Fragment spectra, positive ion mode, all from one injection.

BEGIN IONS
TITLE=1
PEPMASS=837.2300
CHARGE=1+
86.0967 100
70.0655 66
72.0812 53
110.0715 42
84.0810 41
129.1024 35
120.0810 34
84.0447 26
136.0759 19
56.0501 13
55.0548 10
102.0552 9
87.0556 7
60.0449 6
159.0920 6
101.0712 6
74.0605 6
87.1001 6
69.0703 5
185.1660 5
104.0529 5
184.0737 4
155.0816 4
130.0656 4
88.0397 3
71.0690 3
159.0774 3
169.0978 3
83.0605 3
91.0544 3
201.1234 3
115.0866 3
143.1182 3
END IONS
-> Fragments with one fitting formula: 159.0920 C10H11N2+, 136.0759 C8H10NO+, 129.1024 C6H13N2O+, 120.0810 C8H10N+, 110.0715 C5H8N3+, 102.0552 C4H8NO2+, 101.0712 C4H9N2O+, 87.0556 C3H7N2O+, 86.0967 C5H12N+, 84.0810 C5H10N+, 84.0447 C4H6NO+, 74.0605 C3H8NO+, 72.0812 C4H10N+, 70.0655 C4H8N+, 69.0703 C5H9+, 60.0449 C2H6NO+, 56.0501 C3H6N+, 55.0548 C4H7+. tR 2.1 min.

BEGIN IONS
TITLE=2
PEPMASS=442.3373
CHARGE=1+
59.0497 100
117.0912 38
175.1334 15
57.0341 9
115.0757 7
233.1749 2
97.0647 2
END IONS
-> Likely PPG (7), CC(O)COC(C)COC(C)COC(C)COC(C)COC(C)COC(C)CO (C21H44O8, [M+NH4]+). Class: Organooxygen compounds. tR 2.2 min.
Peak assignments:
m/z 57.0341 C3H5O+
m/z 59.0497 C3H7O+
m/z 115.0757 C6H11O2+
m/z 117.0912 C6H13O2+
m/z 175.1334 C9H19O3+
Candidates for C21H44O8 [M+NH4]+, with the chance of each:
85% PPG (7), CC(O)COC(C)COC(C)COC(C)COC(C)COC(C)COC(C)CO
3% CC(O)COCC(C)OCC(C)OCC(C)OCC(C)OCC(C)OCC(C)O
12% none of these

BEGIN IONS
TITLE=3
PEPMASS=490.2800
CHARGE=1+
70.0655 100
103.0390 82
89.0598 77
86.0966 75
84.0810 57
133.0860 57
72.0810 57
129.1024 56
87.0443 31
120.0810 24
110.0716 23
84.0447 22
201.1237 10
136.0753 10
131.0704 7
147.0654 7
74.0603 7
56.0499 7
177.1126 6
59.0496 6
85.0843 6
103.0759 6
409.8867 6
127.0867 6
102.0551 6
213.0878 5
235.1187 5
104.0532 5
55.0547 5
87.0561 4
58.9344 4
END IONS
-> Fragments with one fitting formula: 133.0860 C6H13O3+, 131.0704 C6H11O3+, 129.1024 C6H13N2O+, 127.0867 C6H11N2O+, 120.0810 C8H10N+, 110.0716 C5H8N3+, 103.0759 C5H11O2+, 103.0390 C4H7O3+, 102.0551 C4H8NO2+, 89.0598 C4H9O2+, 87.0443 C4H7O2+, 86.0966 C5H12N+, 84.0810 C5H10N+, 84.0447 C4H6NO+, 74.0603 C3H8NO+, 72.0810 C4H10N+, 70.0655 C4H8N+, 59.0496 C3H7O+, 56.0499 C3H6N+. tR 2.0 min.

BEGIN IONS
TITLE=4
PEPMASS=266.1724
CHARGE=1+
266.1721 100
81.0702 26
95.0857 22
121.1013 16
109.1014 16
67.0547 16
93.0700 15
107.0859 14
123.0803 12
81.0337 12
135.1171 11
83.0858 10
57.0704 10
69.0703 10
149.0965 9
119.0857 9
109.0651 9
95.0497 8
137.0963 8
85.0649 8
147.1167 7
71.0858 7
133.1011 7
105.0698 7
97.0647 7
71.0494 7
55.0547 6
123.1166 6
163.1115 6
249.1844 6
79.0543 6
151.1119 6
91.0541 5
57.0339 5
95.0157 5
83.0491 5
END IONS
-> Fragments with one fitting formula: 123.1166 C9H15+, 109.1014 C8H13+, 95.0857 C7H11+, 85.0649 C5H9O+, 83.0858 C6H11+, 83.0491 C5H7O+, 81.0702 C6H9+, 71.0858 C5H11+, 71.0494 C4H7O+, 69.0703 C5H9+, 67.0547 C5H7+, 57.0704 C4H9+, 57.0339 C3H5O+, 55.0547 C4H7+. tR 2.2 min.

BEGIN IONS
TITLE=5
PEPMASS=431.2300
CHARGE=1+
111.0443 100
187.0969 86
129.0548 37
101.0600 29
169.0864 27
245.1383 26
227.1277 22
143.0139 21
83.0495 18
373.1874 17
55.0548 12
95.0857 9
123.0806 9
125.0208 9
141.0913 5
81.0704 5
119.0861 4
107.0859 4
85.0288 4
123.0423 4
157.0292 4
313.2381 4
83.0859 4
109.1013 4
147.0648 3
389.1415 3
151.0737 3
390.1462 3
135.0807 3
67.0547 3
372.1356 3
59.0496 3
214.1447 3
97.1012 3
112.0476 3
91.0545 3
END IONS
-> Ion C21H35O9+, likely [M+H]+ of C21H34O9; structure open. tR 2.2 min.
Peak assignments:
m/z 55.0548 C4H7+
m/z 81.0704 C6H9+
m/z 83.0495 C5H7O+
m/z 85.0288 C4H5O2+
m/z 95.0857 C7H11+
m/z 101.0600 C5H9O2+
m/z 107.0859 C8H11+
m/z 111.0443 C6H7O2+
m/z 119.0861 C9H11+
m/z 123.0806 C8H11O+
m/z 129.0548 C6H9O3+
m/z 141.0913 C8H13O2+
m/z 169.0864 C9H13O3+
m/z 187.0969 C9H15O4+
m/z 227.1277 C12H19O4+
m/z 245.1383 C12H21O5+
m/z 373.1874 C18H29O8+ (C3H6O lost)

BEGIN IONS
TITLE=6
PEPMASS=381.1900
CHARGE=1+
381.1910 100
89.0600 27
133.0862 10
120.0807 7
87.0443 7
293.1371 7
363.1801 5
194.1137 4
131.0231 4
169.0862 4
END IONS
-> Losses from the precursor: H2O to 363.1801. Fragments with one fitting formula: 133.0862 C6H13O3+, 120.0807 C8H10N+, 89.0600 C4H9O2+, 87.0443 C4H7O2+. tR 2.0 min.

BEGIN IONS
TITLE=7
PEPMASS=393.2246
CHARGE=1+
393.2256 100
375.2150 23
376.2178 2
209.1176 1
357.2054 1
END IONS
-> [M+Na]+ of C20H34O6; best candidate, uncertain: 6-keto-PGF1a, CCCCCC(O)C=CC1C(O)CC(O)C1CC(=O)CCCCC(=O)O. Class: Fatty Acyls. tR 2.1 min.
Peak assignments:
m/z 209.1176 C12H17O3+
m/z 375.2150 C20H32NaO5+ (H2O lost)
m/z 393.2256 C20H34NaO6+ (precursor)
Candidates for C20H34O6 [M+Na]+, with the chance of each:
65% 6-keto-PGF1a, CCCCCC(O)C=CC1C(O)CC(O)C1CC(=O)CCCCC(=O)O
12% TXB2, CCCCCC(O)C=CC1OC(O)CC(O)C1CC=CCCCC(=O)O
6% 19R-Hydroxy-PGE1, CC(O)CCCC(O)C=CC1C(O)CC(=O)C1CCCCCCC(=O)O
17% none of these

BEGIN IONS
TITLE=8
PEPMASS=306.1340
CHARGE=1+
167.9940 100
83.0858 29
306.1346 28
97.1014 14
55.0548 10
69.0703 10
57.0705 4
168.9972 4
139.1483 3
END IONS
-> Tentative composition C17H24NS2+. tR 2.2 min.
Peak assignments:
m/z 55.0548 C4H7+
m/z 57.0705 C4H9+
m/z 69.0703 C5H9+
m/z 83.0858 C6H11+
m/z 97.1014 C7H13+
m/z 167.9940 C7H6NS2+
m/z 306.1346 C17H24NS2+ (precursor)

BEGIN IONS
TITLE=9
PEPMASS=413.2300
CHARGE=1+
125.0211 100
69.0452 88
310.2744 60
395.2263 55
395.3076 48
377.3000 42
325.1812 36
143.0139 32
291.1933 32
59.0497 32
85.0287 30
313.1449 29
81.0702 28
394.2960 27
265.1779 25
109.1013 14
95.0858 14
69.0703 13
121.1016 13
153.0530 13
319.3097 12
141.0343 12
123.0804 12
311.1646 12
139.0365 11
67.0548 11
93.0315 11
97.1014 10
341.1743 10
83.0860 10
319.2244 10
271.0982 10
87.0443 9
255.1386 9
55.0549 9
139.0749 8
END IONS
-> Fragments with one fitting formula: 123.0804 C8H11O+, 121.1016 C9H13+, 109.1013 C8H13+, 97.1014 C7H13+, 95.0858 C7H11+, 87.0443 C4H7O2+, 85.0287 C4H5O2+, 83.0860 C6H11+, 81.0702 C6H9+, 69.0703 C5H9+, 69.0452 C3H5N2+, 67.0548 C5H7+, 59.0497 C3H7O+, 55.0549 C4H7+. tR 2.3 min.

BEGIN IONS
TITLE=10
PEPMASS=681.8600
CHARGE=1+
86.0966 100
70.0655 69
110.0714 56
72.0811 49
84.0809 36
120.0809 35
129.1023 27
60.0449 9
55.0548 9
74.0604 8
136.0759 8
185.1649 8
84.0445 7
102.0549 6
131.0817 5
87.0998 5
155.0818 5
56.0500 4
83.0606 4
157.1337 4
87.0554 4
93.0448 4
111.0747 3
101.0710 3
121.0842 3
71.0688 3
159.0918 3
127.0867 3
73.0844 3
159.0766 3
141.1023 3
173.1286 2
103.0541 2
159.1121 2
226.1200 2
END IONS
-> Fragments with one fitting formula: 155.0818 C7H11N2O2+, 136.0759 C8H10NO+, 131.0817 C5H11N2O2+, 129.1023 C6H13N2O+, 120.0809 C8H10N+, 110.0714 C5H8N3+, 102.0549 C4H8NO2+, 86.0966 C5H12N+, 84.0809 C5H10N+, 84.0445 C4H6NO+, 74.0604 C3H8NO+, 72.0811 C4H10N+, 70.0655 C4H8N+, 60.0449 C2H6NO+, 55.0548 C4H7+. tR 2.1 min.

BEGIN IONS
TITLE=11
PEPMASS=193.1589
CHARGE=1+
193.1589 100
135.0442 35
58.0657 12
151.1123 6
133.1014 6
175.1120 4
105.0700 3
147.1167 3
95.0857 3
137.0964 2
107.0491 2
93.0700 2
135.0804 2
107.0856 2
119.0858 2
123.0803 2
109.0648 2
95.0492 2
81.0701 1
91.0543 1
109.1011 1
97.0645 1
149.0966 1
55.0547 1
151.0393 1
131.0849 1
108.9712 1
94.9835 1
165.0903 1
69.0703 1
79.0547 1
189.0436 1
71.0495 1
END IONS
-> Composition C13H21O+; not identified further. tR 2.0 min.

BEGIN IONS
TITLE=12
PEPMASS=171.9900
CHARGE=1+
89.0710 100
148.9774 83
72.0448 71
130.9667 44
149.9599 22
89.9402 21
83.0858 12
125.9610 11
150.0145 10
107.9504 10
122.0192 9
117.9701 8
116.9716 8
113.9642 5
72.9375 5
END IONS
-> Likely inorganic or metal-containing ion. tR 0.2 min.

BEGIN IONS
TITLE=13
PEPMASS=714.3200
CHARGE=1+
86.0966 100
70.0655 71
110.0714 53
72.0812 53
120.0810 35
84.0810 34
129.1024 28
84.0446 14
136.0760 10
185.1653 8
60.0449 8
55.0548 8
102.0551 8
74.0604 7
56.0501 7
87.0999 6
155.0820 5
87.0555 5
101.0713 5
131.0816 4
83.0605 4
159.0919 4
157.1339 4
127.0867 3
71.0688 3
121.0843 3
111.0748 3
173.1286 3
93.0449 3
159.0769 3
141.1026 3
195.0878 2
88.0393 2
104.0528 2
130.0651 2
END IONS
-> Fragments with one fitting formula: 136.0760 C8H10NO+, 129.1024 C6H13N2O+, 120.0810 C8H10N+, 110.0714 C5H8N3+, 102.0551 C4H8NO2+, 86.0966 C5H12N+, 84.0810 C5H10N+, 84.0446 C4H6NO+, 74.0604 C3H8NO+, 72.0812 C4H10N+, 70.0655 C4H8N+, 60.0449 C2H6NO+, 56.0501 C3H6N+, 55.0548 C4H7+. tR 2.1 min.

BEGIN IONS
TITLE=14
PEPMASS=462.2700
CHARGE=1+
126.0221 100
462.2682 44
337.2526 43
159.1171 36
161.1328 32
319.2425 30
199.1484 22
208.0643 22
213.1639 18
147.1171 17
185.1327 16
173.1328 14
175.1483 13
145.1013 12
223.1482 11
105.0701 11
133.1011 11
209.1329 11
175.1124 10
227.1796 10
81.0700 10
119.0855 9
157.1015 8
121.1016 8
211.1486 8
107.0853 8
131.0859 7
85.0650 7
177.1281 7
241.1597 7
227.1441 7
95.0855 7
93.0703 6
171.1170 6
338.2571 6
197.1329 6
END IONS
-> Tentative composition C26H40NO4S+. tR 2.1 min.
Peak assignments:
m/z 81.0700 C6H9+
m/z 85.0650 C5H9O+
m/z 93.0703 C7H9+
m/z 95.0855 C7H11+
m/z 105.0701 C8H9+
m/z 107.0853 C8H11+
m/z 119.0855 C9H11+
m/z 121.1016 C9H13+
m/z 126.0221 C2H8NO3S+
m/z 131.0859 C10H11+
m/z 133.1011 C10H13+
m/z 145.1013 C11H13+
m/z 147.1171 C11H15+
m/z 157.1015 C12H13+
m/z 159.1171 C12H15+
m/z 161.1328 C12H17+
m/z 171.1170 C13H15+
m/z 173.1328 C13H17+
m/z 175.1124 C12H15O+
m/z 175.1483 C13H19+
m/z 177.1281 C12H17O+
m/z 185.1327 C14H17+
m/z 197.1329 C15H17+
m/z 199.1484 C15H19+
m/z 208.0643 C7H14NO4S+
m/z 209.1329 C16H17+
m/z 211.1486 C16H19+
m/z 213.1639 C16H21+
m/z 223.1482 C17H19+
m/z 227.1441 C16H19O+
m/z 227.1796 C17H23+
m/z 241.1597 C17H21O+
m/z 319.2425 C24H31+
m/z 337.2526 C24H33O+
m/z 462.2682 C26H40NO4S+ (precursor)

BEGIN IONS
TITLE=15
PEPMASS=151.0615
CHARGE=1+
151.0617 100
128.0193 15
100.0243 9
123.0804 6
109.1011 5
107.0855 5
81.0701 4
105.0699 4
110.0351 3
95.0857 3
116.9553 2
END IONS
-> Tentative composition C6H7N4O+. The call may need more than this one scan. tR 1.9 min.

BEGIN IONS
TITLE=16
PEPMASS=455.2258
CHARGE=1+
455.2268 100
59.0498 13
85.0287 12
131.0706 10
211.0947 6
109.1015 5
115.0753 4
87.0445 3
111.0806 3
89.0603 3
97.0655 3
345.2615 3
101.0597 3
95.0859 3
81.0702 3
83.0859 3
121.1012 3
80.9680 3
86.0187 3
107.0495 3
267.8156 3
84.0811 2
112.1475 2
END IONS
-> Fragments with one fitting formula: 131.0706 C6H11O3+, 121.1012 C9H13+, 115.0753 C6H11O2+, 111.0806 C7H11O+, 109.1015 C8H13+, 107.0495 C7H7O+, 101.0597 C5H9O2+, 97.0655 C6H9O+, 95.0859 C7H11+, 89.0603 C4H9O2+, 87.0445 C4H7O2+, 85.0287 C4H5O2+, 84.0811 C5H10N+, 83.0859 C6H11+, 81.0702 C6H9+, 59.0498 C3H7O+. tR 2.2 min.

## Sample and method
MS platform: Q Exactive
Run type: blank
Dataset: ABX 3D Mouse Plates 22-28
Tags: 3DMouse
